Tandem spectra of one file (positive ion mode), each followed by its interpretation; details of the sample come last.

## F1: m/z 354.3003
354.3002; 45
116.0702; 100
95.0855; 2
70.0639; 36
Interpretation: [M+H]+ of C21H39NO3; probably N-Palmitoyl proline, CCCCCCCCCCCCCCCC(=O)N1CCCC1C(=O)O or a near isomer. Likely class: Carboxylic acids and derivatives. RT 16.0 min.
Annotated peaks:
116.0702 C5H10NO2+
354.3002 C21H40NO3+ precursor
Candidates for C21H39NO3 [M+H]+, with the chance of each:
N-Palmitoyl proline, CCCCCCCCCCCCCCCC(=O)N1CCCC1C(=O)O, p=0.78
not listed, p=0.22

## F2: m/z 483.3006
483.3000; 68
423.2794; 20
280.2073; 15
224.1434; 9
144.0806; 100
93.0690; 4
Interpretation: Ion formula probably C32H39N2O2+. RT 16.0 min.
Annotated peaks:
93.0690 C7H9+
144.0806 C10H10N+
224.1434 C16H18N+
423.2794 C30H35N2+ (C2H4O2 lost)
483.3000 C32H39N2O2+ precursor

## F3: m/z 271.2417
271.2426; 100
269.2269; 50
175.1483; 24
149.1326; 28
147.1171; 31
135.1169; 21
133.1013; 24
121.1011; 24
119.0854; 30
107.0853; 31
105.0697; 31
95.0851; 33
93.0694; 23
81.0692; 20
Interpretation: The ion is C20H31+. RT 16.0 min.
Annotated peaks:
81.0692 C6H9+ (C14H22 lost)
93.0694 C7H9+ (C13H22 lost)
95.0851 C7H11+ (C13H20 lost)
105.0697 C8H9+ (C12H22 lost)
107.0853 C8H11+ (C12H20 lost)
119.0854 C9H11+ (C11H20 lost)
149.1326 C11H17+ (C9H14 lost)
175.1483 C13H19+ (C7H12 lost)
271.2426 C20H31+ precursor

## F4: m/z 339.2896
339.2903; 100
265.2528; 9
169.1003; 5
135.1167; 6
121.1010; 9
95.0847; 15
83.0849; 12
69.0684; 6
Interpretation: Likely formula C21H38O3 ([M+H]+, ion C21H39O3+). RT 16.0 min.
Annotated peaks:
83.0849 C6H11+
95.0847 C7H11+
265.2528 C18H33O+ (C3H6O2 lost)
339.2903 C21H39O3+ precursor
Candidates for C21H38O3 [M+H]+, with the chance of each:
Glycidyl oleate, CCCCCCCCC=CCCCCCCCC(=O)OCC1CO1, p=0.28
not listed, p=0.72

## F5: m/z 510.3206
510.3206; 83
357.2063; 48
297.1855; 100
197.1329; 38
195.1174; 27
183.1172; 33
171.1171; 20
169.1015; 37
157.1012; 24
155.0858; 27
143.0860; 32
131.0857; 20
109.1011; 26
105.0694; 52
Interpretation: Small ions: 155.0858 C12H11+, 109.1011 C8H13+, 105.0694 C8H9+. RT 16.1 min.

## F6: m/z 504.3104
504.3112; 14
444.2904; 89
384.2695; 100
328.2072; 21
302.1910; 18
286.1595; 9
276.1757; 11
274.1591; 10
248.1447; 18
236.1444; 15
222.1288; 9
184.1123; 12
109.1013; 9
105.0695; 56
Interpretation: Small ions: 109.1013 C8H13+, 105.0695 C8H9+. RT 16.1 min.

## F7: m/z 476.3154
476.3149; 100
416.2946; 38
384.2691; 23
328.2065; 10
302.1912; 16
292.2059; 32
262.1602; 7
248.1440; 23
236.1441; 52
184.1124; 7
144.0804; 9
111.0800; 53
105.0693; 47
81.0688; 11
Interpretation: Losses from the precursor: C2H4O2 to 416.2946. Small ions: 144.0804 C10H10N+, 111.0800 C7H11O+, 105.0693 C8H9+. RT 16.2 min.

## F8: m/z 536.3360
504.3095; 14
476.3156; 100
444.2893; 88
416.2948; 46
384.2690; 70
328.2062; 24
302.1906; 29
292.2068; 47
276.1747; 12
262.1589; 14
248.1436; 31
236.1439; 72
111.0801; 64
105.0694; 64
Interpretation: Likely formula C33H45NO5 ([M+H]+, ion C33H46NO5+). RT 16.2 min.
Annotated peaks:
105.0694 C8H9+
111.0801 C7H11O+
248.1436 C18H18N+
262.1589 C19H20N+
276.1747 C20H22N+
302.1906 C22H24N+
328.2062 C24H26N+
384.2690 C28H34N+ (C5H12O5 lost)
416.2948 C29H38NO+ (C4H8O4 lost)
444.2893 C30H38NO2+ (C3H8O3 lost)
476.3156 C31H42NO3+ (C2H4O2 lost)
504.3095 C32H42NO4+ (CH4O lost)

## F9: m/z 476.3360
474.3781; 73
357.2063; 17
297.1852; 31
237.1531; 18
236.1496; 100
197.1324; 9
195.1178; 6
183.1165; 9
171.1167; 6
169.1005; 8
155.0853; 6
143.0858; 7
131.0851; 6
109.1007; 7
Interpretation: Small ions: 155.0853 C12H11+, 143.0858 C11H11+, 109.1007 C8H13+. RT 16.6 min.

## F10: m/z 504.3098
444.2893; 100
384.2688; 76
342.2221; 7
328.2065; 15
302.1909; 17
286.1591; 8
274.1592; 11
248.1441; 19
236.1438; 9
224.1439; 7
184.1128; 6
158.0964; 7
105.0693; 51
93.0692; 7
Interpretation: Losses from the precursor: C2H4O2 to 444.2893. Small ions: 158.0964 C11H12N+, 105.0693 C8H9+, 93.0692 C7H9+. RT 16.6 min.

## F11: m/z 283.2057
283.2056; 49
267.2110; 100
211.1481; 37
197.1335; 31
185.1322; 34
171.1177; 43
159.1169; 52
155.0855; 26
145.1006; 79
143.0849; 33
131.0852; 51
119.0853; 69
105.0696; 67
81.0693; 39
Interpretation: The ion is C20H27O+. RT 16.6 min.
Annotated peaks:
81.0693 C6H9+
105.0696 C8H9+ (C12H18O lost)
119.0853 C9H11+ (C11H16O lost)
143.0849 C11H11+ (C9H16O lost)
155.0855 C12H11+ (C8H16O lost)
283.2056 C20H27O+ precursor

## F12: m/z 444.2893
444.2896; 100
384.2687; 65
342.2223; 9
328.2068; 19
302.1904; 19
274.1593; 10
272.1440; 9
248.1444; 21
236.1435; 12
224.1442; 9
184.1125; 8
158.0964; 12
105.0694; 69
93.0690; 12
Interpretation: Losses from the precursor: C2H4O2 to 384.2687. Small ions: 158.0964 C11H12N+, 105.0694 C8H9+, 93.0690 C7H9+. RT 16.6 min.

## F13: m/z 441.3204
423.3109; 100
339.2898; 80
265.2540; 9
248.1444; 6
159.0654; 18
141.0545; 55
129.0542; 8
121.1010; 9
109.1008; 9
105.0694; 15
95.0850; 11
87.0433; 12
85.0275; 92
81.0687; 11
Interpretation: Ion formula probably C25H45O6+. RT 16.6 min.
Annotated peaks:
81.0687 C6H9+
85.0275 C4H5O2+
87.0433 C4H7O2+
95.0850 C7H11+
105.0694 C8H9+
109.1008 C8H13+
129.0542 C6H9O3+
141.0545 C7H9O3+
159.0654 C7H11O4+
339.2898 C21H39O3+ (C4H6O3 lost)
423.3109 C25H43O5+ (H2O lost)

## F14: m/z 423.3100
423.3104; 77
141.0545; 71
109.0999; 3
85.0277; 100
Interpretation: Ion formula probably C25H43O5+. RT 16.6 min.
Annotated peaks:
85.0277 C4H5O2+
141.0545 C7H9O3+
423.3104 C25H43O5+ precursor

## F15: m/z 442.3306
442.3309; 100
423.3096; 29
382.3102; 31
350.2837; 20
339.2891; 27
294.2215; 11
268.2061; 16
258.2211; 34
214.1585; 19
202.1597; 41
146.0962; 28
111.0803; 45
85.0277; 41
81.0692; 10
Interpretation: Losses from the precursor: C2H4O2 to 382.3102. Small ions: 146.0962 C10H12N+, 111.0803 C7H11O+, 85.0277 C4H5O2+, 81.0692 C6H9+. RT 16.7 min.

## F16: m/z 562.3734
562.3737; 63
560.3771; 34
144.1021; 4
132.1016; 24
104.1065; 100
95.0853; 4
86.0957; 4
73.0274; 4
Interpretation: [M+H]+ of C32H51NO7; probably LDGCC 22:6, CCC=CCC=CCC=CCC=CCC=CCC=CCCC(=O)OCC(O)COC(OCC[N+](C)(C)C)C(=O)[O-] or a near isomer. RT 17.0 min.
Annotated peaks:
104.1065 C5H14NO+
132.1016 C6H14NO2+
144.1021 C7H14NO2+
562.3737 C32H52NO7+ precursor
Candidates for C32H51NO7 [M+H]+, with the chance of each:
LDGCC 22:6, CCC=CCC=CCC=CCC=CCC=CCC=CCCC(=O)OCC(O)COC(OCC[N+](C)(C)C)C(=O)[O-], p=0.32
CCC=CCC=CCC=CCC=CCC=CCC=CCCC(=O)OC(CO)COC(OCC[N+](C)(C)C)C(=O)[O-] (in silico), p=0.03
not listed, p=0.65

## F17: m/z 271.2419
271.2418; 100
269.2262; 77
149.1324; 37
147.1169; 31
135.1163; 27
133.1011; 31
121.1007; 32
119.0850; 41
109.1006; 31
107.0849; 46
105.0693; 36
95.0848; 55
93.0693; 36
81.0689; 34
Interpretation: The ion is C20H31+. RT 17.1 min.
Annotated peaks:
81.0689 C6H9+ (C14H22 lost)
93.0693 C7H9+ (C13H22 lost)
95.0848 C7H11+ (C13H20 lost)
105.0693 C8H9+ (C12H22 lost)
107.0849 C8H11+ (C12H20 lost)
109.1006 C8H13+ (C12H18 lost)
119.0850 C9H11+ (C11H20 lost)
149.1324 C11H17+ (C9H14 lost)
271.2418 C20H31+ precursor

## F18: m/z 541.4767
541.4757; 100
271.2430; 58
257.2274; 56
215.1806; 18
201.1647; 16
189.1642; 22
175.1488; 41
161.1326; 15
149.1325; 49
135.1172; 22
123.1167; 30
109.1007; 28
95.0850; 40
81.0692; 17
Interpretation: Ion formula probably C40H61+. This ion alone may not settle the call. RT 17.5 min.
Annotated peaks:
81.0692 C6H9+
95.0850 C7H11+
109.1007 C8H13+
123.1167 C9H15+
149.1325 C11H17+
161.1326 C12H17+
189.1642 C14H21+
541.4757 C40H61+ precursor

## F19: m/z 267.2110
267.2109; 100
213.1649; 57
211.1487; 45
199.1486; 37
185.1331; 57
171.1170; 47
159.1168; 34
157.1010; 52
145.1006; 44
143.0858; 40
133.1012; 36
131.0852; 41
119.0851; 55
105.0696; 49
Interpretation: The ion is C20H27+. RT 17.6 min.
Annotated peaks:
105.0696 C8H9+ (C12H18 lost)
119.0851 C9H11+ (C11H16 lost)
143.0858 C11H11+ (C9H16 lost)
267.2109 C20H27+ precursor

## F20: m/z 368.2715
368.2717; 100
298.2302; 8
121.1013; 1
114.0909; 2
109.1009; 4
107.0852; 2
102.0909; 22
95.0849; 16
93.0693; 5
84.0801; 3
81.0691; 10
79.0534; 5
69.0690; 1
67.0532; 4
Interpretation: Small ions: 114.0909 C6H12NO+, 109.1009 C8H13+, 107.0852 C8H11+, 102.0909 C5H12NO+, 95.0849 C7H11+, 93.0693 C7H9+, 84.0801 C5H10N+, 81.0691 C6H9+, 79.0534 C6H7+. RT 17.7 min.

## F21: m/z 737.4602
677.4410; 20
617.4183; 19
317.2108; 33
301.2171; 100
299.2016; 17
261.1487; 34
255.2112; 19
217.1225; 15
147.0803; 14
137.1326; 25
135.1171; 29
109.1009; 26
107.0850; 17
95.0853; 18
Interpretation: Small ions: 137.1326 C10H17+, 109.1009 C8H13+, 107.0850 C8H11+, 95.0853 C7H11+. RT 17.9 min.

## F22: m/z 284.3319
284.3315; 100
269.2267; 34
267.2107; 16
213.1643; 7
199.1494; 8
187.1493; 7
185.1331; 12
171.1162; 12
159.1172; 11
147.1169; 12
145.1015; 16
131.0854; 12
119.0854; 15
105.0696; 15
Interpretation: Unknown. RT 18.0 min.

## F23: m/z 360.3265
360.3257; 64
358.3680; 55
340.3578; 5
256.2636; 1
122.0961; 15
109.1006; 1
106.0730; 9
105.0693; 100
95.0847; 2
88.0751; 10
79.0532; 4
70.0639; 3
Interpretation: [M+H]+ of C24H41NO; probably C16 0 N-Acyl 2-phenylethylamine, CCCCCCCCCCCCCCCC(=O)NCCc1ccccc1 or a near isomer. Likely class: Fatty Acyls. RT 18.1 min.
Annotated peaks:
88.0751 C4H10NO+
105.0693 C8H9+
122.0961 C8H12N+
360.3257 C24H42NO+ precursor
Candidates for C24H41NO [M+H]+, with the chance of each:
C16 0 N-Acyl 2-phenylethylamine, CCCCCCCCCCCCCCCC(=O)NCCc1ccccc1, p=0.75
not listed, p=0.25

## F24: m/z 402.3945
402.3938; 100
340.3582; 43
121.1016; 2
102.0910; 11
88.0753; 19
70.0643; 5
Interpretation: The ion is C24H52NO3+. RT 18.1 min.

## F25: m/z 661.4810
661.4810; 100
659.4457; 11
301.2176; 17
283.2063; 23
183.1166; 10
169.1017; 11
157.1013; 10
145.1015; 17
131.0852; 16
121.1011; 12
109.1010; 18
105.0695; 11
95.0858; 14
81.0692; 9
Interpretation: Small ions: 109.1010 C8H13+, 105.0695 C8H9+, 95.0858 C7H11+, 81.0692 C6H9+. RT 18.2 min.

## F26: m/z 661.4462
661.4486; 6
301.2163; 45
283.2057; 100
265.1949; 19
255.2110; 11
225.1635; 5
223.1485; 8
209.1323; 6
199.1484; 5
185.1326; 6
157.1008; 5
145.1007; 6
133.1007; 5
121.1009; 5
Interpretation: Ion formula probably C42H61O6+. RT 18.2 min.
Annotated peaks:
199.1484 C15H19+
209.1323 C16H17+
223.1485 C17H19+
225.1635 C17H21+
255.2110 C19H27+
265.1949 C20H25+
283.2057 C20H27O+
301.2163 C20H29O2+
661.4486 C42H61O6+ precursor

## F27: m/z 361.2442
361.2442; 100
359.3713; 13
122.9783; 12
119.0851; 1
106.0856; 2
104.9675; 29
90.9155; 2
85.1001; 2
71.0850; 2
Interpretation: Small ions: 106.0856 C4H12NO2+, 71.0850 C5H11+. RT 18.3 min.

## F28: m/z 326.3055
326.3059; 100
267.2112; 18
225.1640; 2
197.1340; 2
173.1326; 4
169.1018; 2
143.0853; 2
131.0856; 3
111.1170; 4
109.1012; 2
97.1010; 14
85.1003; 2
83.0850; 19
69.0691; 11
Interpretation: Ion formula probably C20H40NO2+. RT 18.8 min.
Annotated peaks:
69.0691 C5H9+
83.0850 C6H11+
85.1003 C6H13+
97.1010 C7H13+
109.1012 C8H13+
111.1170 C8H15+
326.3059 C20H40NO2+ precursor

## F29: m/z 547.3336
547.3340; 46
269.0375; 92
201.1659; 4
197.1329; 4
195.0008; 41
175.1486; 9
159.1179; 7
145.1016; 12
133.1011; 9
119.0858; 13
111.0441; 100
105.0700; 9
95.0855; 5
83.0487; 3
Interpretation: Small ions: 119.0858 C9H11+, 111.0441 C6H7O2+, 105.0700 C8H9+. RT 18.9 min.

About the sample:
Source: Dictyota pulchella
Mass spectrometer: impact II
Preparation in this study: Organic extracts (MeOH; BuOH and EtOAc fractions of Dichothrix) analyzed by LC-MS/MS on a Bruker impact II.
Dataset: Sea Urchin Feeding studies
Tags: cyanobacteria, algae, sea urchin, molassamide, dictyol B
